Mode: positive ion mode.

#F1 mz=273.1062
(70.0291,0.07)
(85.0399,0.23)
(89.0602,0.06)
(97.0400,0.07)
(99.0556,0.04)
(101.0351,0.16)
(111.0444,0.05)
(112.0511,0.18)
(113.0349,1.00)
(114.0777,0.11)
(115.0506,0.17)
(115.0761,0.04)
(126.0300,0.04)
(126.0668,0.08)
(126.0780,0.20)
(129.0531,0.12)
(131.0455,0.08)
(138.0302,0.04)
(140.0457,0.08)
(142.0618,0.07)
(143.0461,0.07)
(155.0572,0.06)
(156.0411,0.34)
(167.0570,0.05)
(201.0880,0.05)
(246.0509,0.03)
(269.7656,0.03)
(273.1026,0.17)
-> Small ions: 167.0570 C6H7N4O2+, 142.0618 C5H8N3O2+, 140.0457 C5H6N3O2+, 126.0668 C5H8N3O+, 115.0506 C4H7N2O2+, 112.0511 C4H6N3O+, 101.0351 C3H5N2O2+, 97.0400 C4H5N2O+, 89.0602 C4H9O2+, 85.0399 C3H5N2O+, 70.0291 C3H4NO+. tR 6.0 min.

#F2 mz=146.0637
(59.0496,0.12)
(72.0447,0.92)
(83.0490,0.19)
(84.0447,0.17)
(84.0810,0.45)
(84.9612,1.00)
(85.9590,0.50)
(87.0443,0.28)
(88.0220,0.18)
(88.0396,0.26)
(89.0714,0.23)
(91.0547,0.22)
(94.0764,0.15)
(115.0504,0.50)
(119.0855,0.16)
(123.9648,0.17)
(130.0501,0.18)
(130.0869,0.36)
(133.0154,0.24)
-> Small ions: 84.0810 C5H10N+, 84.0447 C4H6NO+, 83.0490 C5H7O+, 72.0447 C3H6NO+, 59.0496 C3H7O+. tR 6.0 min.

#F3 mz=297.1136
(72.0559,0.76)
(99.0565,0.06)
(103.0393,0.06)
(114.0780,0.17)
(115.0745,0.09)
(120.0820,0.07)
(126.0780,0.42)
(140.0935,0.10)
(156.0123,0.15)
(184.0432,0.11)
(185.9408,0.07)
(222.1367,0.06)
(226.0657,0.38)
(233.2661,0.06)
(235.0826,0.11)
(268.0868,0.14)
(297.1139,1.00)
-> Ranked ion formulas (unconfirmed): C11H17N6O2S+ (score 0.39, explains 70%). Small ions: 140.0935 C5H10N5+, 103.0393 C4H7O3+, 72.0559 C2H6N3+. tR 6.2 min.

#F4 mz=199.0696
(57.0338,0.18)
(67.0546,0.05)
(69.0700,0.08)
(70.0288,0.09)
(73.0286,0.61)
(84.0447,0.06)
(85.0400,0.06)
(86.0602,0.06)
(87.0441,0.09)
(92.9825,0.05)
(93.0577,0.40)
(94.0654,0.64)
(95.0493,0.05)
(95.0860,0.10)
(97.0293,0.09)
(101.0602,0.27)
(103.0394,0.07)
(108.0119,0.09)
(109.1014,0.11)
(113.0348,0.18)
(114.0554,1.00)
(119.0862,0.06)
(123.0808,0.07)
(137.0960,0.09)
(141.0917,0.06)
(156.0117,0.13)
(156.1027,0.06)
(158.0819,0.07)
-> Ranked ion formulas (unconfirmed): C6H12N2NaO4+ (score 0.11, explains 68%). Small ions: 114.0554 C5H8NO2+, 113.0348 C4H5N2O2+, 103.0394 C4H7O3+, 101.0602 C5H9O2+, 95.0493 C6H7O+, 87.0441 C4H7O2+, 86.0602 C4H8NO+, 85.0400 C3H5N2O+, 84.0447 C4H6NO+, 73.0286 C3H5O2+, 70.0288 C3H4NO+, 69.0700 C5H9+, 57.0338 C3H5O+. tR 6.2 min.

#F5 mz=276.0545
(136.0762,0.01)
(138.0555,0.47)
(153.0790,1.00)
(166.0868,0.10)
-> C10H14NO6S+; most likely C10H13NO6S as [M+H]+. No structure assigned. tR 6.2 min.
Fragment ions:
- 166.0868 C9H12NO2+
- 153.0790 C8H11NO2+•
- 138.0555 C7H8NO2+

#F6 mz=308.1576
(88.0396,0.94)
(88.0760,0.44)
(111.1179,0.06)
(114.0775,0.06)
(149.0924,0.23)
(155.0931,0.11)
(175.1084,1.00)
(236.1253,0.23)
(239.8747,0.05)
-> Ranked ion formulas (unconfirmed): C10H22N5O6+ (score 0.66, explains 90%). If right, neutral C10H21N5O6, [M+H]+. Assuming C10H22N5O6+: main product ions: 236.1253 C8H18N3O5+, 175.1084 C7H15N2O3+, 155.0931 C6H11N4O+, 149.0924 C5H13N2O3+, 88.0760 C4H10NO+, 88.0396 C3H6NO2+. tR 6.3 min.

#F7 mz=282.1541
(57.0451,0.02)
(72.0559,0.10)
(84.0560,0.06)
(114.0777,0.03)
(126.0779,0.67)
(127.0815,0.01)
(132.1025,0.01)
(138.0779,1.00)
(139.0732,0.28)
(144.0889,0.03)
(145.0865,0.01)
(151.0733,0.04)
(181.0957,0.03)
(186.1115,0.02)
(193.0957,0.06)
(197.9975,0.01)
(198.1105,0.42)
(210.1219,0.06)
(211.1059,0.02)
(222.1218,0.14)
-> Small ions: 84.0560 C3H6N3+, 72.0559 C2H6N3+. tR 6.3 min.

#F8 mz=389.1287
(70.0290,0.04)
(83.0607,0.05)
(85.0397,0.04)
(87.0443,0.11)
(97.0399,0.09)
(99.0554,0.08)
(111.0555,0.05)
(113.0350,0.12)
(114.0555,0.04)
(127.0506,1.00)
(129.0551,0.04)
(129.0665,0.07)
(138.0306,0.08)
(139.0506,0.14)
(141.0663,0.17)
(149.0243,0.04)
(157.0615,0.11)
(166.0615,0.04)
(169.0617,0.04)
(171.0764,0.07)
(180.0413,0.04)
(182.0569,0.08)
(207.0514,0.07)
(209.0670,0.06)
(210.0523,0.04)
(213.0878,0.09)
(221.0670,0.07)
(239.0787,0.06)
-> Ranked ion formulas (unconfirmed): C18H21N4O4S+ (score 0.66, explains 93%). If right, neutral C18H20N4O4S, [M+H]+. Assuming C18H21N4O4S+: fragment formulas: 239.0787 C9H11N4O4+, 221.0670 C9H9N4O3+, 213.0878 C9H13N2O4+, 210.0523 C8H8N3O4+, 209.0670 C8H9N4O3+, 207.0514 C8H7N4O3+, 182.0569 C7H8N3O3+, 180.0413 C7H6N3O3+, 171.0764 C7H11N2O3+, 169.0617 C7H9N2O3+, 157.0615 C6H9N2O3+, 141.0663 C6H9N2O2+, 139.0506 C6H7N2O2+, 138.0306 C5H4N3O2+, 129.0665 C5H9N2O2+, 127.0506 C5H7N2O2+, 114.0555 C5H8NO2+, 113.0350 C4H5N2O2+, 111.0555 C5H7N2O+, 99.0554 C4H7N2O+, 97.0399 C4H5N2O+, 87.0443 C4H7O2+, 83.0607 C4H7N2+, 70.0290 C3H4NO+. tR 6.4 min.

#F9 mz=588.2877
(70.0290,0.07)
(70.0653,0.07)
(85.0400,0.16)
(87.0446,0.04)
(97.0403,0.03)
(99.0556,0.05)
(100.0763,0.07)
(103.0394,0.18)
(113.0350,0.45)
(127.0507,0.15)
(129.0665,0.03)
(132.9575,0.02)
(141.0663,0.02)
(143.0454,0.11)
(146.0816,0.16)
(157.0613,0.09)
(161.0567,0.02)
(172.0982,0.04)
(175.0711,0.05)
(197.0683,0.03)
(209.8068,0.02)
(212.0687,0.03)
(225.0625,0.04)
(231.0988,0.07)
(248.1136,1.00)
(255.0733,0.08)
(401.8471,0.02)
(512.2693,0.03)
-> Small ions: 157.0613 C6H9N2O3+, 146.0816 C6H12NO3+, 143.0454 C5H7N2O3+, 127.0507 C5H7N2O2+, 113.0350 C4H5N2O2+, 103.0394 C4H7O3+, 100.0763 C5H10NO+, 99.0556 C4H7N2O+, 85.0400 C3H5N2O+, 70.0653 C4H8N+, 70.0290 C3H4NO+. tR 6.4 min.

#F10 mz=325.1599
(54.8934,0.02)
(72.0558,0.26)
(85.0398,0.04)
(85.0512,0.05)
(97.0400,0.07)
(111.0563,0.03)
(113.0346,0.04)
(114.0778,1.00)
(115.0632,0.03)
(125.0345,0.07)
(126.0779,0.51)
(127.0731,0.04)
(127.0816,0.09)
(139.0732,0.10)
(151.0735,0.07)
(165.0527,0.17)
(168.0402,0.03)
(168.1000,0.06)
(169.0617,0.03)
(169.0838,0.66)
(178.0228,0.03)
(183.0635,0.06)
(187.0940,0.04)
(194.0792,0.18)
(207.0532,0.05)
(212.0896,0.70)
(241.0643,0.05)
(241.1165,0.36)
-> Small ions: 125.0345 C5H5N2O2+, 97.0400 C4H5N2O+, 72.0558 C2H6N3+. tR 6.6 min.

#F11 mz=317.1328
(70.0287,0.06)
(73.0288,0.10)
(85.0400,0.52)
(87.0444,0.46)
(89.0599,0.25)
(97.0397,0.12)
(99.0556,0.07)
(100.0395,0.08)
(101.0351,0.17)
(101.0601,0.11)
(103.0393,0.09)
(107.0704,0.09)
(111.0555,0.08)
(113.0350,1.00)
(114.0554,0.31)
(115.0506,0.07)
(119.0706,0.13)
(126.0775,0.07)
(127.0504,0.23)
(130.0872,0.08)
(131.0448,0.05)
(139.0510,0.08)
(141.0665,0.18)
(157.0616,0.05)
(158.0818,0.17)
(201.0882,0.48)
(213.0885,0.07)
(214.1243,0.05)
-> Small ions: 158.0818 C7H12NO3+, 141.0665 C6H9N2O2+, 139.0510 C6H7N2O2+, 127.0504 C5H7N2O2+, 119.0706 C5H11O3+, 115.0506 C4H7N2O2+, 114.0554 C5H8NO2+, 113.0350 C4H5N2O2+, 111.0555 C5H7N2O+, 107.0704 C4H11O3+, 103.0393 C4H7O3+, 101.0601 C5H9O2+, 101.0351 C3H5N2O2+, 100.0395 C4H6NO2+, 99.0556 C4H7N2O+, 97.0397 C4H5N2O+, 89.0599 C4H9O2+, 87.0444 C4H7O2+, 85.0400 C3H5N2O+, 73.0288 C3H5O2+, 70.0287 C3H4NO+. tR 6.6 min.

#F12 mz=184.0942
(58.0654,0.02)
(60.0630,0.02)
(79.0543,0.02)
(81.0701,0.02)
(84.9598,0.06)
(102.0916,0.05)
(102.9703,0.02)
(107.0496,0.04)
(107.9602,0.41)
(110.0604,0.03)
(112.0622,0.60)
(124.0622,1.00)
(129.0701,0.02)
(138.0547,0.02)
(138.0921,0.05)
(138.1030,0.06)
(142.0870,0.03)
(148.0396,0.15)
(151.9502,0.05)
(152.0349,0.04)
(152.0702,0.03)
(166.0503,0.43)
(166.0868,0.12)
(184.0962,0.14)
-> Small ions: 138.1030 C7H12N3+, 102.0916 C5H12NO+. tR 6.7 min.

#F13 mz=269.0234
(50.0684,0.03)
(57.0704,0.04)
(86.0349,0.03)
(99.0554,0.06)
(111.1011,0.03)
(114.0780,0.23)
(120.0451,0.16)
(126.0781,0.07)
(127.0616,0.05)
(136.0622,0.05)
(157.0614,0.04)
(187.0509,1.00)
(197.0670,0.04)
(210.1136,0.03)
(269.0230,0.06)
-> Ranked ion formulas (unconfirmed): C10H9N2O5S+ (score 0.83, explains 50%). If right, neutral C10H8N2O5S, [M+H]+. Assuming C10H9N2O5S+: main product ions: 187.0509 C10H7N2O2+, 120.0451 C7H6NO+. tR 6.8 min.

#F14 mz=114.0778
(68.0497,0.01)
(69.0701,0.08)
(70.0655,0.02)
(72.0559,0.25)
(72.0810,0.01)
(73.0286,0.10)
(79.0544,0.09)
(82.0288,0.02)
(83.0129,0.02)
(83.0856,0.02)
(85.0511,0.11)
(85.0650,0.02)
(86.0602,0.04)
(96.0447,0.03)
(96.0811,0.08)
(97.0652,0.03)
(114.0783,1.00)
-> C3H8N5+; most likely C3H7N5 as [M+H]+. No structure assigned. tR 6.9 min.

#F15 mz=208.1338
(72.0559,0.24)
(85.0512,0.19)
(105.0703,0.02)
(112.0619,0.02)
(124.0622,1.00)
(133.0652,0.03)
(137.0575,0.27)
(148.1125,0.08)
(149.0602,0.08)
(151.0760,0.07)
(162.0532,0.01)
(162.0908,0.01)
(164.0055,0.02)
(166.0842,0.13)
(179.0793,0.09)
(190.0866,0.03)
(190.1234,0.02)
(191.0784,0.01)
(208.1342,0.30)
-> Ion formula C12H18NO2+; adduct and structure open. A better scan would help confirm this. Much of the strong signal is not assigned to this ion. tR 7.1 min.

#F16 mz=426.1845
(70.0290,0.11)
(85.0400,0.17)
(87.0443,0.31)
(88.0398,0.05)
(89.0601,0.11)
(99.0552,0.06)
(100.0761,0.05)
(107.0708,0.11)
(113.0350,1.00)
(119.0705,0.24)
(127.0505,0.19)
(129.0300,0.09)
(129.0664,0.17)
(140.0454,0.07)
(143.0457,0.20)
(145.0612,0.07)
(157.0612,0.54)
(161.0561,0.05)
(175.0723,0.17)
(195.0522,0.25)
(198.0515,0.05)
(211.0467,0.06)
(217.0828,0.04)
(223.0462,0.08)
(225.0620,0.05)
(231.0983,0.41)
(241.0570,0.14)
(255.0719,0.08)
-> Small ions: 157.0612 C6H9N2O3+, 145.0612 C5H9N2O3+, 143.0457 C5H7N2O3+, 129.0664 C5H9N2O2+, 127.0505 C5H7N2O2+, 119.0705 C5H11O3+, 113.0350 C4H5N2O2+, 107.0708 C4H11O3+, 99.0552 C4H7N2O+, 89.0601 C4H9O2+, 88.0398 C3H6NO2+, 87.0443 C4H7O2+, 85.0400 C3H5N2O+, 70.0290 C3H4NO+. tR 7.1 min.

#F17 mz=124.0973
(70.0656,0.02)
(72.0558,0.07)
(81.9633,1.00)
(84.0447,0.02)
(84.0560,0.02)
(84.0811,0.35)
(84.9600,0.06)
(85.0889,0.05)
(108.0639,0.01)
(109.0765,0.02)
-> Unknown. tR 7.3 min.

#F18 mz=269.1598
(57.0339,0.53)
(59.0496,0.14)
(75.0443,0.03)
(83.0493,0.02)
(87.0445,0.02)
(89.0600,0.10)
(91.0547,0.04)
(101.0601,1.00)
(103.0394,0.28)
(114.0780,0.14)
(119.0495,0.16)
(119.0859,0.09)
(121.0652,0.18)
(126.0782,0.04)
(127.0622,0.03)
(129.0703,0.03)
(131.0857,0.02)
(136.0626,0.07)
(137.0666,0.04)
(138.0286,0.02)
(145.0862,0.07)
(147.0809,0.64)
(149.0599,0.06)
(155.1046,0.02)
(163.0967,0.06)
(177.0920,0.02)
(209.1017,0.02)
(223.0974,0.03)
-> Ranked ion formulas (unconfirmed): C11H25O7+ (score 0.38, explains 78%). Small ions: 163.0967 C7H15O4+, 89.0600 C4H9O2+, 59.0496 C3H7O+, 57.0339 C3H5O+. tR 7.3 min.

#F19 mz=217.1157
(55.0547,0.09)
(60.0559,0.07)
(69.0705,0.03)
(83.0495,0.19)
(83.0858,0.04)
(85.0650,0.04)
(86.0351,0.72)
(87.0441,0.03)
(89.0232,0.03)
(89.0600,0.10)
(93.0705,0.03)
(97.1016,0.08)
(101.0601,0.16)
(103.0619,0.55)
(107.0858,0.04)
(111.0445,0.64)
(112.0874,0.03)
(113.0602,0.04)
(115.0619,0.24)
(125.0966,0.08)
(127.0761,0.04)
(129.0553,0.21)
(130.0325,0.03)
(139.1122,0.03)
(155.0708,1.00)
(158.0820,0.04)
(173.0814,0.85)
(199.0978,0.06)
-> Small ions: 89.0600 C4H9O2+. tR 7.3 min.

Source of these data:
Mass spectrometer: Q Exactive
Preparation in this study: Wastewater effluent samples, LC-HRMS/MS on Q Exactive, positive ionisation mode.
Method: positive mode LC-MS/MS Q Exactive
Material: wastewater effluent
Data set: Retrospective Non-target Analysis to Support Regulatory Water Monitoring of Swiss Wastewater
